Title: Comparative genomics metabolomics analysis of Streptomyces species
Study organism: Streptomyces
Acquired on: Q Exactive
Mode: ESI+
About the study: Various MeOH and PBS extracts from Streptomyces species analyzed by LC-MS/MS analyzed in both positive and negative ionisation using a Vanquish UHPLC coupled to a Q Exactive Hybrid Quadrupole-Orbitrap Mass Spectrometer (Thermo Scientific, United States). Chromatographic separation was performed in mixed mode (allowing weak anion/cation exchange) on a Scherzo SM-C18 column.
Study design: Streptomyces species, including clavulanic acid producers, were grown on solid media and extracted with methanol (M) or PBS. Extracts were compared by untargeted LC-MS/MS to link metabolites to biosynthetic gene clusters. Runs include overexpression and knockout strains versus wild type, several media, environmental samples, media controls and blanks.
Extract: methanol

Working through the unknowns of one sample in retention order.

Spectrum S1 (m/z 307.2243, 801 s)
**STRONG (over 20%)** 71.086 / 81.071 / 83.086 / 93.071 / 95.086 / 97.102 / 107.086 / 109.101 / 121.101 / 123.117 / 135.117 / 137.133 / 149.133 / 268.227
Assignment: By mass alone: 137.133 C10H17+, 123.117 C9H15+, 109.101 C8H13+, 107.086 C8H11+, 97.102 C7H13+, 95.086 C7H11+, 93.071 C7H9+, 83.086 C6H11+, 81.071 C6H9+, 71.086 C5H11+.

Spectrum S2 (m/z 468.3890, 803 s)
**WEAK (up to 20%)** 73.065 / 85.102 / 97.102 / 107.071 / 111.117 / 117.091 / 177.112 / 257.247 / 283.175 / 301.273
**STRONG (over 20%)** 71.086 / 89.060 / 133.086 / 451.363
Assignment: [M+NH4]+ of C24H50O7; a weak lead is Hexaethylene glycol monododecyl ether, CCCCCCCCCCCCOCCOCCOCCOCCOCCOCCO or something close to it. Likely class: Organooxygen compounds.
Ranked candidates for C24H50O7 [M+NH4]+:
  Hexaethylene glycol monododecyl ether, CCCCCCCCCCCCOCCOCCOCCOCCOCCOCCO, p=0.56
  something else, p=0.44
Annotated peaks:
  m/z 451.363 C24H51O7+
  m/z 283.175 C12H27O7+
  m/z 257.247 C16H33O2+
  m/z 107.071 C4H11O3+
  m/z 97.102 C7H13+
  m/z 85.102 C6H13+
  m/z 73.065 C4H9O+
  m/z 71.086 C5H11+

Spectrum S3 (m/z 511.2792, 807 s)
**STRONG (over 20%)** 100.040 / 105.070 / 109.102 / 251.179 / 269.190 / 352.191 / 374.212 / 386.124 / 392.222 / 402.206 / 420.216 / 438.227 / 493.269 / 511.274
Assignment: Neutral losses: H2O to 493.269, C3H9NO2 to 420.216. Tentative formulas, best first: C29H39N2O6+ 0.72. Under C29H39N2O6+: fragment formulas: 493.269 C29H37N2O5+, 438.227 C26H32NO5+, 420.216 C26H30NO4+, 402.206 C26H28NO3+, 392.222 C25H30NO3+, 374.212 C25H28NO2+, 352.191 C22H26NO3+, 251.179 C19H23+, 109.102 C8H13+, 105.070 C8H9+, 100.040 C4H6NO2+. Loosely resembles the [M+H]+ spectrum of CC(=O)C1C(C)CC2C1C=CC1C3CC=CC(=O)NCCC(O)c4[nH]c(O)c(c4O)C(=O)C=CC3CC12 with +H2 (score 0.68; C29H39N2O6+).

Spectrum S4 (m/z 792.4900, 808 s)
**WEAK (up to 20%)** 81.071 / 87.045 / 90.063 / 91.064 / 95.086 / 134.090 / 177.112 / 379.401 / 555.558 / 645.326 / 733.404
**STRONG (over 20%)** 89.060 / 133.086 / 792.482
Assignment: By mass alone: 95.086 C7H11+, 89.060 C4H9O2+, 87.045 C4H7O2+, 81.071 C6H9+. Possible markers: 89.060 (polyethylene glycol unit).

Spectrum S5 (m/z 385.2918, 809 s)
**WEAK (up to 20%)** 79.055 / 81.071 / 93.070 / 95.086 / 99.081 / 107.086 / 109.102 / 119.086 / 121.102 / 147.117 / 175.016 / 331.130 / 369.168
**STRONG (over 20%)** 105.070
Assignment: [M+Na]+ of C20H42O5; a weak lead is 3,6,9,12-Tetraoxatetracosan-1-ol, CCCCCCCCCCCCOCCOCCOCCOCCO or something close to it. Another ion of the same compound would help confirm this.
Annotated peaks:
  m/z 105.070 C8H9+

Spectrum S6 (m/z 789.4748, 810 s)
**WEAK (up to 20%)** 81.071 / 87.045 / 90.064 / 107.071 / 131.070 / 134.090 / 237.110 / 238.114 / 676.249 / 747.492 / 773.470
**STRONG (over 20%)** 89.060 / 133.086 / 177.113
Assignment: [M+Na]+ of C42H70O12; a weak lead is COC1CC(CC2CCC(C)C(C(C)C(=O)O)O2)OC2(OC(C)(C3CCC(C)(C4OC(C5OC(O)(COC(C)=O)C(C)CC5C)CC4C)O3)CC2C)C1C or something close to it. Another ion of the same compound would help confirm this.
Annotated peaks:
  m/z 237.110 C11H18NaO4+
  m/z 131.070 C6H11O3+
  m/z 107.071 C4H11O3+
  m/z 87.045 C4H7O2+
  m/z 81.071 C6H9+

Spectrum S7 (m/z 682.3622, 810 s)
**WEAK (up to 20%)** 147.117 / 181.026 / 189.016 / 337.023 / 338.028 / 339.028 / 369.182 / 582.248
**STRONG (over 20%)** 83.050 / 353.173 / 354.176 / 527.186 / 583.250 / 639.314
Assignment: By mass alone: 147.117 C11H15+, 83.050 C5H7O+.

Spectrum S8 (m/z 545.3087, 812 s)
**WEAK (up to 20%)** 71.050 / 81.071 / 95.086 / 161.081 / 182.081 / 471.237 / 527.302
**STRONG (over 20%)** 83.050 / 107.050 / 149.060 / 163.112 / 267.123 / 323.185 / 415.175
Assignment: [M+H]+ of C31H44O8, probably CC(C)(C)c1cc(CCC(=O)OCC(CO)(CO)COC(=O)CCc2ccc(O)c(C(C)(C)C)c2)ccc1O. Likely class: Benzene and substituted derivatives.
Ranked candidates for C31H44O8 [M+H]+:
  CC(C)(C)c1cc(CCC(=O)OCC(CO)(CO)COC(=O)CCc2ccc(O)c(C(C)(C)C)c2)ccc1O, p=0.71
  something else, p=0.29
Annotated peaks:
  m/z 527.302 C31H43O7+
  m/z 415.175 C23H27O7+
  m/z 323.185 C18H27O5+ (piece *CC(CO)(CO)COC(=O)CCc1ccc(O)c(C(C)(C)C)c1)
  m/z 267.123 C14H19O5+
  m/z 163.112 C11H15O+ (piece *Cc1ccc(O)c(C(C)(C)C)c1)
  m/z 161.081 C7H13O4+
  m/z 149.060 C9H9O2+
  m/z 107.050 C7H7O+ hydroxybenzyl
  m/z 95.086 C7H11+
  m/z 83.050 C5H7O+
  m/z 81.071 C6H9+
  m/z 71.050 C4H7O+

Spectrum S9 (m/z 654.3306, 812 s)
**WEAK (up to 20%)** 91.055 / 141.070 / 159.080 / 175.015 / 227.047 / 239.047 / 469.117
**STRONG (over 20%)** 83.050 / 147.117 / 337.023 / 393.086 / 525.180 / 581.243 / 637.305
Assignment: Tentatively CC(C)(C)c1ccc(OP2(=O)OCC3(CO2)COP(=O)(Oc2ccc(C(C)(C)C)cc2C(C)(C)C)OC3)c(C(C)(C)C)c1 (C33H50O8P2, [M+NH4]+). Likely class: Organic phosphoric acids and derivatives.
Ranked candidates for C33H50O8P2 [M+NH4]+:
  CC(C)(C)c1ccc(OP2(=O)OCC3(CO2)COP(=O)(Oc2ccc(C(C)(C)C)cc2C(C)(C)C)OC3)c(C(C)(C)C)c1, p=0.65
  something else, p=0.35
Annotated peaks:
  m/z 637.305 C33H51O8P2+
  m/z 581.243 C29H43O8P2+
  m/z 525.180 C25H35O8P2+
  m/z 469.117 C21H27O8P2+
  m/z 393.086 C15H23O8P2+
  m/z 337.023 C11H15O8P2+
  m/z 239.047 C11H12O4P+
  m/z 227.047 C10H12O4P+
  m/z 175.015 C6H8O4P+
  m/z 159.080 C11H11O+
  m/z 147.117 C11H15+
  m/z 141.070 C11H9+
  m/z 91.055 C7H7+
  m/z 83.050 C5H7O+

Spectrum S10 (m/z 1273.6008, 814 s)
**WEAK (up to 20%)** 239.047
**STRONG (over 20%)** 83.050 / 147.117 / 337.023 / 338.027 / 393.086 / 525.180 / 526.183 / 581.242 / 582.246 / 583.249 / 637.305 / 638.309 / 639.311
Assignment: Possibly a dimer of the ion at 637.305. By mass alone: 147.117 C11H15+, 83.050 C5H7O+.

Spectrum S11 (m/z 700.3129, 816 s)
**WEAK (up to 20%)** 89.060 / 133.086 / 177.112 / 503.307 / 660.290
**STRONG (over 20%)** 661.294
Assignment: By mass alone: 133.086 C6H13O3+, 89.060 C4H9O2+.

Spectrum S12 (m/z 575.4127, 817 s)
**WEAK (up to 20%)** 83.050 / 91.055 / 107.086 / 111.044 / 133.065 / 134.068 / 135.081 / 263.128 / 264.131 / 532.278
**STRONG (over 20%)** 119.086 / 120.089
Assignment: Best ion formula, uncertain: C29H60NaO9+. Another ion of the same compound would help confirm this.
Annotated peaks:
  m/z 133.065 C9H9O+
  m/z 119.086 C9H11+

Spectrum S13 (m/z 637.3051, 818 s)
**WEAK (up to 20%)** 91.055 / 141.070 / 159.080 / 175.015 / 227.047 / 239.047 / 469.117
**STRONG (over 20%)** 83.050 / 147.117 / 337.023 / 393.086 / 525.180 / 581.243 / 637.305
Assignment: Best ion formula, uncertain: C33H51O8P2+.
Ranked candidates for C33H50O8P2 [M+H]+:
  CC(C)(C)c1ccc(OP2(=O)OCC3(CO2)COP(=O)(Oc2ccc(C(C)(C)C)cc2C(C)(C)C)OC3)c(C(C)(C)C)c1, p=0.49
  something else, p=0.51
Annotated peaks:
  m/z 637.305 C33H51O8P2+ precursor
  m/z 581.243 C29H43O8P2+
  m/z 525.180 C25H35O8P2+
  m/z 469.117 C21H27O8P2+
  m/z 393.086 C15H23O8P2+
  m/z 337.023 C11H15O8P2+
  m/z 239.047 C11H12O4P+
  m/z 227.047 C10H12O4P+
  m/z 175.015 C6H8O4P+
  m/z 159.080 C11H11O+
  m/z 147.117 C11H15+
  m/z 141.070 C11H9+
  m/z 91.055 C7H7+
  m/z 83.050 C5H7O+

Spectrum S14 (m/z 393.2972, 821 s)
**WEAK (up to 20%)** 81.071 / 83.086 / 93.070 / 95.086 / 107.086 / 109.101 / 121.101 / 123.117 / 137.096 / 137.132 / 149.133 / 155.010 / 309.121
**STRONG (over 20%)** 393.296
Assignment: By mass alone: 149.133 C11H17+, 137.132 C10H17+, 137.096 C9H13O+, 123.117 C9H15+, 121.101 C9H13+, 109.101 C8H13+, 107.086 C8H11+, 95.086 C7H11+, 93.070 C7H9+, 83.086 C6H11+, 81.071 C6H9+. Tentative formulas, best first: C22H42NaO4+ 0.11.

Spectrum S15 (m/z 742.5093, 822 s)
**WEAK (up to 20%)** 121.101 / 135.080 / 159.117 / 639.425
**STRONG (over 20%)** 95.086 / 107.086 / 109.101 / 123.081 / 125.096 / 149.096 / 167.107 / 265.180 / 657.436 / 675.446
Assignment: Tentatively Nigericin, COC1CC(CC2CCC(C)C(C(C)C(=O)O)O2)OC2(OC(C)(C3CCC(C)(C4OC(C5OC(O)(CO)C(C)CC5C)CC4C)O3)CC2C)C1C (C40H68O11, [M+NH4]+).
Ranked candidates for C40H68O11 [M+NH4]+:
  Nigericin, COC1CC(CC2CCC(C)C(C(C)C(=O)O)O2)OC2(OC(C)(C3CCC(C)(C4OC(C5OC(O)(CO)C(C)CC5C)CC4C)O3)CC2C)C1C, p=0.52
  Abierixin, COC1CC(CC(O)CCC(C)C=C(C)C(=O)O)OC2(OC(C)(C3CCC(C)(C4OC(C5OC(O)(CO)C(C)CC5C)CC4C)O3)CC2C)C1C, p=0.12
  CC1CC(C)C(O)(CO)OC1C1CC(C)C(C2(C)CCC(C3(C)CC(C)C4(OC(CC5CCC(C)C(C(C)C(=O)O)O5)CC(CO)C4C)O3)O2)O1, p=0.04
  something else, p=0.32
Annotated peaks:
  m/z 675.446 C39H63O9+
  m/z 657.436 C39H61O8+
  m/z 639.425 C39H59O7+
  m/z 265.180 C16H25O3+
  m/z 167.107 C10H15O2+
  m/z 159.117 C12H15+
  m/z 149.096 C10H13O+
  m/z 135.080 C9H11O+
  m/z 125.096 C8H13O+
  m/z 123.081 C8H11O+
  m/z 121.101 C9H13+
  m/z 109.101 C8H13+
  m/z 107.086 C8H11+
  m/z 95.086 C7H11+

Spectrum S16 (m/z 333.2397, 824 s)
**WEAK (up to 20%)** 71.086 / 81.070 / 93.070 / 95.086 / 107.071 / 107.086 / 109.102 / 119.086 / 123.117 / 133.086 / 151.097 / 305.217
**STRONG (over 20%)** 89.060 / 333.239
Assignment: Best ion formula, uncertain: C19H34NaO3+. Another ion of the same compound would help confirm this.
Annotated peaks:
  m/z 333.239 C19H34NaO3+ precursor
  m/z 123.117 C9H15+
  m/z 119.086 C9H11+
  m/z 109.102 C8H13+
  m/z 107.086 C8H11+
  m/z 107.071 C4H11O3+
  m/z 95.086 C7H11+
  m/z 93.070 C7H9+
  m/z 81.070 C6H9+
  m/z 71.086 C5H11+

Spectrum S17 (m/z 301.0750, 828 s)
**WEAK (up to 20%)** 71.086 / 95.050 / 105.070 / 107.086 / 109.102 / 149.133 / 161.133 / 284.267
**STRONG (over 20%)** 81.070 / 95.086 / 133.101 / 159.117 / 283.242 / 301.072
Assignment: By mass alone: 161.133 C12H17+, 159.117 C12H15+, 149.133 C11H17+, 133.101 C10H13+, 109.102 C8H13+, 107.086 C8H11+, 105.070 C8H9+, 95.086 C7H11+, 95.050 C6H7O+, 81.070 C6H9+, 71.086 C5H11+.

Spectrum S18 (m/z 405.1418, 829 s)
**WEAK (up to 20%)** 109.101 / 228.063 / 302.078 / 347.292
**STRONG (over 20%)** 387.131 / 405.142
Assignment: Ion C21H22N2NaO5+, likely [M+Na]+ of C21H22N2O5; structure open.
Annotated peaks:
  m/z 405.142 C21H22N2NaO5+ precursor
  m/z 387.131 C21H20N2NaO4+

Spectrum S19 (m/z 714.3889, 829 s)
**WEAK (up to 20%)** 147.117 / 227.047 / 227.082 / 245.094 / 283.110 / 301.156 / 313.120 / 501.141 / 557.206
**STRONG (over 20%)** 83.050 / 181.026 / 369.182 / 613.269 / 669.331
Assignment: Neutral losses: C2H7N to 669.331. By mass alone: 147.117 C11H15+, 83.050 C5H7O+.

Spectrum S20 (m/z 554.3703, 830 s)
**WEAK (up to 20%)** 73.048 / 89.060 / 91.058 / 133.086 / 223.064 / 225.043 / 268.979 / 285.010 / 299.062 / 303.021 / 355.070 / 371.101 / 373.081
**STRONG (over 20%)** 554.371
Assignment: Reads as siloxane background ion.

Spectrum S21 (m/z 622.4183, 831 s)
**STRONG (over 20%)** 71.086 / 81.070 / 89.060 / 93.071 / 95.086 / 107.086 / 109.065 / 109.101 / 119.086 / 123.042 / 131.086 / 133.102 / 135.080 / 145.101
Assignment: By mass alone: 145.101 C11H13+, 133.102 C10H13+, 131.086 C10H11+, 119.086 C9H11+, 109.101 C8H13+, 109.065 C7H9O+, 107.086 C8H11+, 95.086 C7H11+, 93.071 C7H9+, 89.060 C4H9O2+, 81.070 C6H9+, 71.086 C5H11+. Possible markers: 89.060 (polyethylene glycol unit).

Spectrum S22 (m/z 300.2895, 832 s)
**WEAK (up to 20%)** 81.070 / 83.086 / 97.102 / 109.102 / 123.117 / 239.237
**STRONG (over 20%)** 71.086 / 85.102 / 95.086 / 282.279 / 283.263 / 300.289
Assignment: [M+H]+ of C18H37NO2; probably Palmitoylethanolamide, CCCCCCCCCCCCCCCC(=O)NCCO or a near isomer. Likely class: Organonitrogen compounds.
Ranked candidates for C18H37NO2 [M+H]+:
  Palmitoylethanolamide, CCCCCCCCCCCCCCCC(=O)NCCO, p=0.76
  2-aminoethyl hexadecanoate, CCCCCCCCCCCCCCCC(=O)OCCN, p=0.04
  something else, p=0.20
Annotated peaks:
  m/z 300.289 C18H38NO2+ precursor
  m/z 283.263 C18H35O2+
  m/z 282.279 C18H36NO+
  m/z 239.237 C16H31O+
  m/z 123.117 C9H15+
  m/z 109.102 C8H13+
  m/z 97.102 C7H13+
  m/z 95.086 C7H11+
  m/z 85.102 C6H13+
  m/z 83.086 C6H11+
  m/z 81.070 C6H9+
  m/z 71.086 C5H11+

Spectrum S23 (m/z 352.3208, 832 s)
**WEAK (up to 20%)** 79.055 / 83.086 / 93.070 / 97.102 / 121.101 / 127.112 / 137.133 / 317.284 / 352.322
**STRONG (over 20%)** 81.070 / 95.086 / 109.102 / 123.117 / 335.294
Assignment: Tentatively the lipid FA 22:3 (C22H38O2, [M+NH4]+).
Annotated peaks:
  m/z 352.322 C22H42NO2+ precursor
  m/z 335.294 C22H39O2+
  m/z 317.284 C22H37O+
  m/z 137.133 C10H17+
  m/z 127.112 C8H15O+
  m/z 123.117 C9H15+
  m/z 121.101 C9H13+
  m/z 109.102 C8H13+
  m/z 97.102 C7H13+
  m/z 95.086 C7H11+
  m/z 93.070 C7H9+
  m/z 83.086 C6H11+
  m/z 81.070 C6H9+
  m/z 79.055 C6H7+

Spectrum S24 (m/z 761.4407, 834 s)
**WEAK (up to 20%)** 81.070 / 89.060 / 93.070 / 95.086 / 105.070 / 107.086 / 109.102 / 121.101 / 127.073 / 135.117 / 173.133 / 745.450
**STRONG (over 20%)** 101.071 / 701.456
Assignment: By mass alone: 173.133 C13H17+, 135.117 C10H15+, 121.101 C9H13+, 109.102 C8H13+, 107.086 C8H11+, 105.070 C8H9+, 101.071 C4H9N2O+, 95.086 C7H11+, 93.070 C7H9+, 89.060 C4H9O2+, 81.070 C6H9+. Possible markers: 89.060 (polyethylene glycol unit).

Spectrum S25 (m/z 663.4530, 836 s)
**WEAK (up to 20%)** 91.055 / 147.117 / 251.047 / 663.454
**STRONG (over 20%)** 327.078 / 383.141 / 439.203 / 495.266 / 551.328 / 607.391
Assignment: Neutral losses: C4H8 to 607.391. Tentative formulas, best first: C42H64O4P+ 0.67; C44H59N2O3+ 0.14. Top candidate: [M+H]+ of C42H63O4P. Under C42H64O4P+: main product ions: 607.391 C38H56O4P+, 551.328 C34H48O4P+, 495.266 C30H40O4P+, 439.203 C26H32O4P+, 383.141 C22H24O4P+, 327.078 C18H16O4P+, 251.047 C12H12O4P+, 147.117 C11H15+.

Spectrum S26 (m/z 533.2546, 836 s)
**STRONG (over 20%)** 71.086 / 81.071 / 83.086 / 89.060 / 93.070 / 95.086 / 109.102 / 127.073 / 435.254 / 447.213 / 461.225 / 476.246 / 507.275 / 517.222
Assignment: By mass alone: 109.102 C8H13+, 95.086 C7H11+, 93.070 C7H9+, 89.060 C4H9O2+, 83.086 C6H11+, 81.071 C6H9+, 71.086 C5H11+. Possible markers: 89.060 (polyethylene glycol unit).

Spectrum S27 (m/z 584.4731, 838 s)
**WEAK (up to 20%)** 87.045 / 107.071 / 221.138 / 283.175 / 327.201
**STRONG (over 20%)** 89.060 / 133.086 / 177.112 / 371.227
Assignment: [M+NH4]+ of C30H62O9; a weak lead is CCCCCCCCCCCCCCOCCOCCOCCOCCOCCOCCOCCOCCO or something close to it.
Ranked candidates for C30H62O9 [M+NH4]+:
  CCCCCCCCCCCCCCOCCOCCOCCOCCOCCOCCOCCOCCO, p=0.60
  something else, p=0.40
Annotated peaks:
  m/z 371.227 C16H35O9+
  m/z 283.175 C12H27O7+
  m/z 177.112 C8H17O4+
  m/z 133.086 C6H13O3+
  m/z 89.060 C4H9O2+
  m/z 87.045 C4H7O2+

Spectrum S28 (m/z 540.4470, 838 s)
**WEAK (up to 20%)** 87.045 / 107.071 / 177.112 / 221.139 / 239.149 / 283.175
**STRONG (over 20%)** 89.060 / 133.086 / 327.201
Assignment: [M+NH4]+ of C28H58O8; a weak lead is CCCCCCCCCCCCCCOCCOCCOCCOCCOCCOCCOCCO or something close to it. Likely class: Organooxygen compounds.
Ranked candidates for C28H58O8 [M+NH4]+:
  CCCCCCCCCCCCCCOCCOCCOCCOCCOCCOCCOCCO, p=0.61
  something else, p=0.39
Annotated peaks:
  m/z 327.201 C14H31O8+

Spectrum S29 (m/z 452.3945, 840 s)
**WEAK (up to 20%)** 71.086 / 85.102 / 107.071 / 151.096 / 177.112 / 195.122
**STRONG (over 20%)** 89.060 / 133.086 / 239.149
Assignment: [M+NH4]+ of C24H50O6; probably CCCCCCCCCCCCCCOCCOCCOCCOCCOCCO or a near isomer. Likely class: Organooxygen compounds.
Ranked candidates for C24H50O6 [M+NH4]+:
  CCCCCCCCCCCCCCOCCOCCOCCOCCOCCO, p=0.75
  something else, p=0.25
Annotated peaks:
  m/z 239.149 C10H23O6+
  m/z 151.096 C6H15O4+
  m/z 107.071 C4H11O3+
  m/z 71.086 C5H11+
